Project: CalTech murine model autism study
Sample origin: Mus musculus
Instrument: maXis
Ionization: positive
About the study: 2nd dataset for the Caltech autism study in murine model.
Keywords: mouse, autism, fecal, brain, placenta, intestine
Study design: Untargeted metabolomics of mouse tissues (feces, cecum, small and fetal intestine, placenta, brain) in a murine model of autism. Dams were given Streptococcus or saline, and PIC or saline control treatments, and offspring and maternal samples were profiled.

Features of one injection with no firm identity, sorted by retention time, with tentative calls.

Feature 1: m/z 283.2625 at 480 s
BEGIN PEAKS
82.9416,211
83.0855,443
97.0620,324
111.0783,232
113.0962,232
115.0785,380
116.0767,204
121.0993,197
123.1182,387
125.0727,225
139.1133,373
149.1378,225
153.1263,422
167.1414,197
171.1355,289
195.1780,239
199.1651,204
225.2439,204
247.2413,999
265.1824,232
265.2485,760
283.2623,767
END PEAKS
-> Ion formula C18H35O2+; adduct and structure open. Some main peaks are unassigned, so the spectrum may be mixed.

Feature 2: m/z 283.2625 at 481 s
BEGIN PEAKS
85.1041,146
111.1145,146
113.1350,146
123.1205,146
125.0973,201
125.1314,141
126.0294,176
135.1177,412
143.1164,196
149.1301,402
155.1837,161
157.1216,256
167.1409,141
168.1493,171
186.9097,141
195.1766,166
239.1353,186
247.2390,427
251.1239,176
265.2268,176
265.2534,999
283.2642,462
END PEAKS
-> Ion formula C18H35O2+; adduct and structure open.

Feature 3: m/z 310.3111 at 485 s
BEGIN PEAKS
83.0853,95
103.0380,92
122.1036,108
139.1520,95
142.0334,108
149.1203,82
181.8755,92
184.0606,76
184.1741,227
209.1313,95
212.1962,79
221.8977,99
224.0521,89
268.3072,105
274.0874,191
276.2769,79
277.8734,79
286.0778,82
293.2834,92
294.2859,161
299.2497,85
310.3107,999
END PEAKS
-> Ion formula probably C20H40NO+. This scan alone may not settle the call.

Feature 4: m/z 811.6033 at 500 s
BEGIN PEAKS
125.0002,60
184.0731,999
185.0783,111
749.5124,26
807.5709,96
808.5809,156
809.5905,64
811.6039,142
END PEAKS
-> Likely the lipid PC 38:4 (C46H84NO8P, [M+H]+). The selected precursor is its M+1 isotope peak. (p = 0.90)

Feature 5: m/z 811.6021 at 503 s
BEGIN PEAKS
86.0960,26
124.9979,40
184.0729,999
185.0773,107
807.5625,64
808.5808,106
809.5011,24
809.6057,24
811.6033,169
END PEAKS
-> Likely the lipid PC 38:4 (C46H84NO8P, [M+H]+). The selected precursor is its M+1 isotope peak. (p = 0.89)

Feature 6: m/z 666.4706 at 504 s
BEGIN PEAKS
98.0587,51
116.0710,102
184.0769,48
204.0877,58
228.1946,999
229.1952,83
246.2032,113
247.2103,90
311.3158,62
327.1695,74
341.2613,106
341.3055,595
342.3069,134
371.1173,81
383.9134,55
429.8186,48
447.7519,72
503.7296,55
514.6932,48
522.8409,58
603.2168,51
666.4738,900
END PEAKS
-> Ion formula probably C34H69NO9P+. (p = 0.57).
Fragment ions: 666.4738: precursor; 341.3055: C21H41O3+; 327.1695: C17H28O4P+; 228.1946: C13H26NO2+; 204.0877: C8H14NO5+; 116.0710: C5H10NO2+; 98.0587: C5H8NO+

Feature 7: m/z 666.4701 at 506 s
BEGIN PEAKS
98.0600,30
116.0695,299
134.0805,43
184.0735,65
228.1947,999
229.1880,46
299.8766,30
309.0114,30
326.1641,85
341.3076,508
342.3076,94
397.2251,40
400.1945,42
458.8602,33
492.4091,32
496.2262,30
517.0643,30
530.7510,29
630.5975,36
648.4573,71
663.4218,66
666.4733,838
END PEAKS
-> Ion formula probably C34H69NO9P+. (p = 0.53).
Fragment ions: 666.4733: precursor; 648.4573: C34H67NO8P+ (H2O lost); 228.1947: C13H26NO2+; 184.0735: C5H15NO4P+; 134.0805: C5H12NO3+; 116.0695: C5H10NO2+

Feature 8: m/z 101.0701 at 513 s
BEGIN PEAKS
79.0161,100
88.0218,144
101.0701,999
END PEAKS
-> Ion formula probably C4H9N2O+.

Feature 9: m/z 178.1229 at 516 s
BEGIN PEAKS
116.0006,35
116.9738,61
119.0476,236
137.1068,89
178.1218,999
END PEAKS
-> Ion formula probably C11H16NO+. (p = 0.88).
Fragment ions: 178.1218: precursor; 119.0476: C8H7O+ (C3H9N lost)

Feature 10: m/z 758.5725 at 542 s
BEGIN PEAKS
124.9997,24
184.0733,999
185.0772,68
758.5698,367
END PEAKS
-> Tentatively the lipid PC 34:2 (C42H80NO8P, [M+H]+). (p = 0.54).
Fragment ions: 758.5698: precursor; 184.0733: C5H15NO4P+

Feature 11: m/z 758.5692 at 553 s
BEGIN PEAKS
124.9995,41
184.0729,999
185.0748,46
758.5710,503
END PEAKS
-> Tentatively the lipid PC 34:2 (C42H80NO8P, [M+H]+). (p = 0.54).
Fragment ions: 758.5710: precursor; 184.0729: C5H15NO4P+; 124.9995: C2H6O4P+

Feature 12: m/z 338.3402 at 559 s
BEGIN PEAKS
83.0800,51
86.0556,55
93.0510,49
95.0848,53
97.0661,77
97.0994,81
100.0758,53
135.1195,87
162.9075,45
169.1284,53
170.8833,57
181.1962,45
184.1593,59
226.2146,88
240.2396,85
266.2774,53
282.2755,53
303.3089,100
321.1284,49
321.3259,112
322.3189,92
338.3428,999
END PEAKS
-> Ion formula C22H44NO+; adduct and structure open. This scan alone may not settle the call.

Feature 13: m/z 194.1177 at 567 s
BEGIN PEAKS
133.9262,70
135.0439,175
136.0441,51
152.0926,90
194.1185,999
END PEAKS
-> Ion formula C11H16NO2+; adduct and structure open.

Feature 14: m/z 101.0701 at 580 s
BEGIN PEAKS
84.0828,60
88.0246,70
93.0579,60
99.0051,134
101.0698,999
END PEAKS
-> Ion formula C4H9N2O+; adduct and structure open. This scan alone may not settle the call.

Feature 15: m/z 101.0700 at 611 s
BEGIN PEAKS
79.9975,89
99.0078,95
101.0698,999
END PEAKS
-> Ion formula probably C4H9N2O+. This scan alone may not settle the call.

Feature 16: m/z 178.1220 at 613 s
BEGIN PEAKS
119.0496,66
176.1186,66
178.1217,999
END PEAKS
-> Ion formula C11H16NO+; adduct and structure open. This scan alone may not settle the call. (p = 0.95).
Fragment ions: 178.1217: precursor; 119.0496: C8H7O+ (C3H9N lost)

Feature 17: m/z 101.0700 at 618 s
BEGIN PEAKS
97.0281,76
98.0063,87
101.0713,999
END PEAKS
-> Ion formula probably C4H9N2O+. This scan alone may not settle the call.

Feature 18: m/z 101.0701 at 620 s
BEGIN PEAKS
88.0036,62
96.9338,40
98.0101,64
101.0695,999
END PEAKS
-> Ion formula probably C4H9N2O+. This scan alone may not settle the call.

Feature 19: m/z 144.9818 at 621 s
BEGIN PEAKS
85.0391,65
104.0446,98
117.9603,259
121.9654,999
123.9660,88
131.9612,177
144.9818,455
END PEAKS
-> Likely inorganic or metal-containing ion. (p = 0.80)

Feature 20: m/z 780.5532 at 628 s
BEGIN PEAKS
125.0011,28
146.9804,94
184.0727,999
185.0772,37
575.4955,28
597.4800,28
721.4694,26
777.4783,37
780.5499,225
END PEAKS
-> Ion formula probably C42H80NNaO8P+. Likely class: Glycerophospholipids. (p = 0.62).
Fragment ions: 780.5499: precursor; 146.9804: C2H5NaO4P+

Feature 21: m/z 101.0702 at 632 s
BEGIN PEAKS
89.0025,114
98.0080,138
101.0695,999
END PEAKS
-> Ion formula probably C4H9N2O+. This scan alone may not settle the call.

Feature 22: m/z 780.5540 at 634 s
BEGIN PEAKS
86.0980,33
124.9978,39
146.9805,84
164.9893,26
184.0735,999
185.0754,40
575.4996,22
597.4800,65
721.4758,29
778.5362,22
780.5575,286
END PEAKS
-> Ion formula probably C42H80NNaO8P+. Likely class: Glycerophospholipids. (p = 0.62).
Fragment ions: 780.5575: precursor; 146.9805: C2H5NaO4P+
